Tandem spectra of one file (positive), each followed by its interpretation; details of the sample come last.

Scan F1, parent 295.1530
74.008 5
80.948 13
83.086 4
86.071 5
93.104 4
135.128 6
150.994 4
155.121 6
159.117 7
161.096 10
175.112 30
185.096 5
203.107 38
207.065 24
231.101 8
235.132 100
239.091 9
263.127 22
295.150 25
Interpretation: Neutral losses: CH4O to 263.127, C2H4O2 to 235.132. Small ions: 159.117 C12H15+. Ranked ion formulas (unconfirmed): C16H23O5+ 0.42. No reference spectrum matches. RT = 604 s

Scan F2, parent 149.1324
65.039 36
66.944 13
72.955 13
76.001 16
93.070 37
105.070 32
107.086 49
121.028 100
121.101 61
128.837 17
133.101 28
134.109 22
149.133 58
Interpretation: The ion is C11H17+. RT = 626 s.
Chance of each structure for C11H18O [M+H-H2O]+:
- 2-(4-methylcyclohex-3-en-1-yl)but-3-en-2-ol, C=CC(C)(O)C1CC=C(C)CC1, p=0.12
- 3-[(1S)-4-methylcyclohex-3-en-1-yl]but-2-en-1-ol, CC1=CCC(C(C)=CCO)CC1, p=0.07
- C=CC(C)=CCCC(C)(O)C=C (in silico), p=0.07
- 2,4-Undecadienal, CCCCCCC=CC=CC=O, p=0.06
- something else, p=0.68
Annotated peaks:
- 65.039 C5H5+
- 93.070 C7H9+
- 105.070 C8H9+
- 107.086 C8H11+
- 121.101 C9H13+
- 133.101 C10H13+
- 134.109 C10H14+•
- 149.133 C11H17+ (precursor)

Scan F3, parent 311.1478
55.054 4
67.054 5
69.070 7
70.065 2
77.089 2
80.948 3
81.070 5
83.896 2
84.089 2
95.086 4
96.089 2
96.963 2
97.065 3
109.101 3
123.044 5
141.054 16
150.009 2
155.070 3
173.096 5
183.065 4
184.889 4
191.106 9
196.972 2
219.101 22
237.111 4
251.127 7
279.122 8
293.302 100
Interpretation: Small ions: 141.054 C7H9O3+, 123.044 C7H7O2+, 81.070 C6H9+, 69.070 C5H9+. No formula scored well. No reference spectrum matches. RT = 613 s

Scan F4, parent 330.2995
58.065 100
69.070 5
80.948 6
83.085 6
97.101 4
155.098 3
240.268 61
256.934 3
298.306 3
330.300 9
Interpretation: Ion formula probably C19H40NO3+. RT = 620 s.
Annotated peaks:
- 58.065 C3H8N+
- 69.070 C5H9+
- 83.085 C6H11+
- 240.268 C16H34N+
- 330.300 C19H40NO3+ (precursor)

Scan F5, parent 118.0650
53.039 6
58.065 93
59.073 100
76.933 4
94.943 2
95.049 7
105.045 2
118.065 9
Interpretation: The ion is C8H8N+. RT = 618 s

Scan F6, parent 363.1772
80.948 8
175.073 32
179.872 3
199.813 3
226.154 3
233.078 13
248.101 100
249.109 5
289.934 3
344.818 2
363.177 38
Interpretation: Ion C18H28NaO6+, likely [M+Na]+ of C18H28O6; structure open. RT = 601 s.
Annotated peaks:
- 175.073 C9H12NaO2+
- 233.078 C11H14NaO4+
- 248.101 C12H17NaO4+•
- 249.109 C12H18NaO4+
- 363.177 C18H28NaO6+ (precursor)

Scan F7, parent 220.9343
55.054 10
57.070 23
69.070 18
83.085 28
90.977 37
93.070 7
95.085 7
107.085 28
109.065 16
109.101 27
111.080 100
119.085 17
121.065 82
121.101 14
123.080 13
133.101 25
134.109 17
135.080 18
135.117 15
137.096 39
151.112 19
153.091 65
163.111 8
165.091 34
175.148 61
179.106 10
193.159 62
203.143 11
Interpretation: No formula scored well. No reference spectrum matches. RT = 627 s

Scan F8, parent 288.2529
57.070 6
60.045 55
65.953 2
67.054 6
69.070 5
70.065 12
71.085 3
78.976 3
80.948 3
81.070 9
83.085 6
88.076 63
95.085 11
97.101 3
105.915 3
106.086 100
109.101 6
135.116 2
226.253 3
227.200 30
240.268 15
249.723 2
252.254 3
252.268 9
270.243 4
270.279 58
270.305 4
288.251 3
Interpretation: Likely Lauryl diethanolamide, CCCCCCCCCCCC(=O)N(CCO)CCO or a close isomer (C16H33NO3, [M+H]+). Likely class: Fatty Acyls. RT = 632 s.
Chance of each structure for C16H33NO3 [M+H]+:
- Lauryl diethanolamide, CCCCCCCCCCCC(=O)N(CCO)CCO, p=0.75
- something else, p=0.25
Annotated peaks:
- 57.070 C4H9+
- 60.045 C2H6NO+
- 67.054 C5H7+
- 69.070 C5H9+
- 70.065 C4H8N+
- 81.070 C6H9+
- 83.085 C6H11+
- 88.076 C4H10NO+
- 95.085 C7H11+
- 106.086 C4H12NO2+
- 109.101 C8H13+
- 227.200 C14H27O2+
- 270.243 C16H32NO2+
- 288.251 C16H34NO3+ (precursor)

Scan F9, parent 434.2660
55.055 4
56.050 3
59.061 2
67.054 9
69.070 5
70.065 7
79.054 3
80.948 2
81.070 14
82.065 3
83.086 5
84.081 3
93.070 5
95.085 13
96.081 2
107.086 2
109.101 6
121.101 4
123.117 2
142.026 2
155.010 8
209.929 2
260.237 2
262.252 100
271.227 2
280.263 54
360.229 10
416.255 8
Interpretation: Likely the lipid LPE O-16:3 (C21H40NO6P, [M+H]+). RT = 619 s.
Annotated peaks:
- 55.055 C4H7+
- 67.054 C5H7+
- 69.070 C5H9+
- 70.065 C4H8N+
- 81.070 C6H9+
- 83.086 C6H11+
- 93.070 C7H9+
- 95.085 C7H11+
- 109.101 C8H13+
- 155.010 C3H8O5P+
- 262.252 C18H32N+
- 280.263 C18H34NO+
- 360.229 C18H35NO4P+
- 416.255 C21H39NO5P+

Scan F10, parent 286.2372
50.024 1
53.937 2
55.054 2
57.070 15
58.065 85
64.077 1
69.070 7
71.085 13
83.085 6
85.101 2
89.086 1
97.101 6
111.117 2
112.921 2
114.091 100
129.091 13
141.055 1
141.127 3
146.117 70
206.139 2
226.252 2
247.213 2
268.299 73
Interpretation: Ion C16H32NO3+, likely [M+H]+ of C16H31NO3; structure open. RT = 625 s.
Annotated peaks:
- 57.070 C4H9+
- 58.065 C3H8N+
- 69.070 C5H9+
- 71.085 C5H11+
- 83.085 C6H11+
- 97.101 C7H13+
- 114.091 C6H12NO+
- 129.091 C7H13O2+
- 146.117 C7H16NO2+

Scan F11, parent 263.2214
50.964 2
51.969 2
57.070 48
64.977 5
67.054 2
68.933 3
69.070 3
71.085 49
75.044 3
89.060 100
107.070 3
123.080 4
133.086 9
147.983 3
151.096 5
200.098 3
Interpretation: [M+H]+ of C14H30O4; best candidate, uncertain: 2-[2-(2-octoxyethoxy)ethoxy]ethanol, CCCCCCCCOCCOCCOCCO. Likely class: Organooxygen compounds. RT = 615 s.
Chance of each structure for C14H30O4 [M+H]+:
- 2-[2-(2-octoxyethoxy)ethoxy]ethanol, CCCCCCCCOCCOCCOCCO, p=0.69
- 2-[2-[2-(2-ethylhexoxy)ethoxy]ethoxy]ethanol, CCCCC(CC)COCCOCCOCCO, p=0.04
- something else, p=0.27
Annotated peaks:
- 57.070 C4H9+
- 71.085 C5H11+
- 151.096 C6H15O4+

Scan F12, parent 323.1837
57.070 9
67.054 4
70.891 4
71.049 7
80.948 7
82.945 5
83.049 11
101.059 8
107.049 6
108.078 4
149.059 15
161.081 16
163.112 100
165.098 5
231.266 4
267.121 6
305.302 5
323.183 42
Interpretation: Ion formula probably C18H27O5+. RT = 604 s.
Chance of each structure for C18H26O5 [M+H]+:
- CC(C)(C)c1cc(CCC(=O)OCC2(CO)COC2)ccc1O (in silico), p=0.14
- something else, p=0.86
Annotated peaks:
- 57.070 C4H9+
- 67.054 C5H7+
- 71.049 C4H7O+
- 83.049 C5H7O+
- 101.059 C5H9O2+
- 107.049 C7H7O+
- 149.059 C9H9O2+
- 161.081 C7H13O4+
- 163.112 C11H15O+
- 323.183 C18H27O5+ (precursor)

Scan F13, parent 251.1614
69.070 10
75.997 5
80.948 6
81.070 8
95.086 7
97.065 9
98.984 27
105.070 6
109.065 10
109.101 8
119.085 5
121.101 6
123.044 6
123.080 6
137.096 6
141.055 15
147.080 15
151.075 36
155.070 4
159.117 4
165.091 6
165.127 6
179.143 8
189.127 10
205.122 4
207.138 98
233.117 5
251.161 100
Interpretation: Small ions: 109.101 C8H13+, 97.065 C6H9O+, 95.086 C7H11+, 81.070 C6H9+, 69.070 C5H9+. No formula scored well. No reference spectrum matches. RT = 621 s

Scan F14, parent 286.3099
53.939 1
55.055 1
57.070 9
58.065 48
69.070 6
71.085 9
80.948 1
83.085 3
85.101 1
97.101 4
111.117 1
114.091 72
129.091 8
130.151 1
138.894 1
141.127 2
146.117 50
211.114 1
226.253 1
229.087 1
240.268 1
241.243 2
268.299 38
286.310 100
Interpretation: Ion C18H40NO+, likely [M+H]+ of C18H39NO; structure open. RT = 626 s

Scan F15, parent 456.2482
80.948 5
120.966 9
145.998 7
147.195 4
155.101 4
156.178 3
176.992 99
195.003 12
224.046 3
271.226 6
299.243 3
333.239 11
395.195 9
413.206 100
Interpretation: Tentatively the lipid LPE O-16:3 (C21H40NO6P, [M+Na]+). This ion alone may not settle the call. RT = 620 s.
Annotated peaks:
- 145.998 C2H6NNaO3P+
- 176.992 C3H7NaO5P+
- 195.003 C3H9NaO6P+
- 271.226 C16H31O3+
- 333.239 C19H34NaO3+
- 395.195 C19H33NaO5P+
- 413.206 C19H35NaO6P+

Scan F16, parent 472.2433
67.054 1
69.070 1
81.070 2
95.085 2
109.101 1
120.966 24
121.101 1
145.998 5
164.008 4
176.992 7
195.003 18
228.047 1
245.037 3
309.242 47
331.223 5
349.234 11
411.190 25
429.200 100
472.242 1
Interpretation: Tentatively the lipid LPE 16:2 (C21H40NO7P, [M+Na]+). RT = 602 s.
Annotated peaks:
- 145.998 C2H6NNaO3P+
- 176.992 C3H7NaO5P+
- 195.003 C3H9NaO6P+
- 309.242 C19H33O3+
- 331.223 C19H32NaO3+
- 349.234 C19H34NaO4+
- 411.190 C19H33NaO6P+
- 429.200 C19H35NaO7P+
- 472.242 C21H40NNaO7P+ (precursor)

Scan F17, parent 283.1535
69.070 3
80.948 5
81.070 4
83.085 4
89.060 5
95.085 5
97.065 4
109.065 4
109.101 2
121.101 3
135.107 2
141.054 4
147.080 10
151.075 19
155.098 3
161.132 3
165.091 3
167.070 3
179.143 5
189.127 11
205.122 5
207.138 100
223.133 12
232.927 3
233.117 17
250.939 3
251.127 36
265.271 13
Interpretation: Ion C15H23O5+, likely [M+H]+ of C15H22O5; structure open. RT = 620 s.
Annotated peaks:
- 81.070 C6H9+
- 89.060 C4H9O2+
- 95.085 C7H11+
- 97.065 C6H9O+
- 147.080 C10H11O+
- 151.075 C9H11O2+
- 179.143 C12H19O+
- 189.127 C13H17O+
- 205.122 C13H17O2+
- 207.138 C13H19O2+
- 223.133 C13H19O3+
- 233.117 C14H17O3+
- 251.127 C14H19O4+

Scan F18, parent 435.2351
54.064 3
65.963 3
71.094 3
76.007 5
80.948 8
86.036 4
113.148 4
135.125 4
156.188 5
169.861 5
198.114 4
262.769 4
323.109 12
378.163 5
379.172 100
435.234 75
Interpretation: Ion formula probably C22H36NaO7+. RT = 608 s.
Annotated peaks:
- 379.172 C18H28NaO7+
- 435.234 C22H36NaO7+ (precursor)

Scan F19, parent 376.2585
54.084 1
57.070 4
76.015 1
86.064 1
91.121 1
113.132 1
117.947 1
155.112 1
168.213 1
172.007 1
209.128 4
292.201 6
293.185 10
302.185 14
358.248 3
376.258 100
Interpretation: Likely CC(C)(C)C(=O)Nc1cc(NC(=O)C(C)(C)C)cc(NC(=O)C(C)(C)C)c1 (C21H33N3O3, [M+H]+). RT = 611 s.
Chance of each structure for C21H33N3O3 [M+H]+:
- CC(C)(C)C(=O)Nc1cc(NC(=O)C(C)(C)C)cc(NC(=O)C(C)(C)C)c1, p=0.74
- something else, p=0.26
Annotated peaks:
- 57.070 C4H9+
- 113.132 C8H17+
- 209.128 C11H17N2O2+
- 292.201 C16H26N3O2+
- 302.185 C17H24N3O2+
- 358.248 C21H32N3O2+
- 376.258 C21H34N3O3+ (precursor)

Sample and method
Organism or sample type: Bacteroides thetaiotaomicron
Study design: Gut bacterium Bacteroides thetaiotaomicron was grown with alkyne-labelled palmitic acid to trace its sphingolipids to mouse host tissues. Wild-type and a sphingolipid-null mutant were compared for lipid transfer and effects on skin. These runs are bacterial culture MS analyses with isotope-labelled and alkyne-labelled precursors.
Run details: strain: VPI-5482; genotype: wild type; treatment: alkyne palmitic acid; method: positive mode, data-dependent MS2
Study: Labeled B. thetaiotaomicron sphingolipids and host systems
Tags: Metabolomics, Microbiome
